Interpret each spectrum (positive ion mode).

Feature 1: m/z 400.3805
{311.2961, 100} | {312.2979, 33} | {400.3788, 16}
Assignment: [M]+ of C24H50NO3; a weak lead is 2-hydroxyethyl-dimethyl-(2-octadecanoyloxyethyl)azanium, CCCCCCCCCCCCCCCCCC(=O)OCC[N+](C)(C)CCO or something close to it. RT = 515 s.
Ranked candidates for C24H50NO3 [M]+: 2-hydroxyethyl-dimethyl-(2-octadecanoyloxyethyl)azanium, CCCCCCCCCCCCCCCCCC(=O)OCC[N+](C)(C)CCO: 59% | something else: 41%

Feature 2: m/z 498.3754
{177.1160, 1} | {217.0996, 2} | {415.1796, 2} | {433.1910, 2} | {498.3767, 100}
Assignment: Best ion formula, uncertain: C26H53NNaO6+. Another ion of the same compound would help confirm this. RT = 526 s

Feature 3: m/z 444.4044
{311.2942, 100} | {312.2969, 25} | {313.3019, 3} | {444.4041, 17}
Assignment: Best ion formula, uncertain: C26H54NO4+. RT = 531 s.
Ranked candidates for C26H54NO4 [M]+: CCCCCCCCCCCCCCCCCC(=O)OCC[N+](C)(C)CCOCCO (in silico): 11% | something else: 89%

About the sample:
Organism listed for the study: Homo sapiens
MS platform: maXis
Health: no asthma
Material: child mattress dust
Project: Mattress Dust
MassIVE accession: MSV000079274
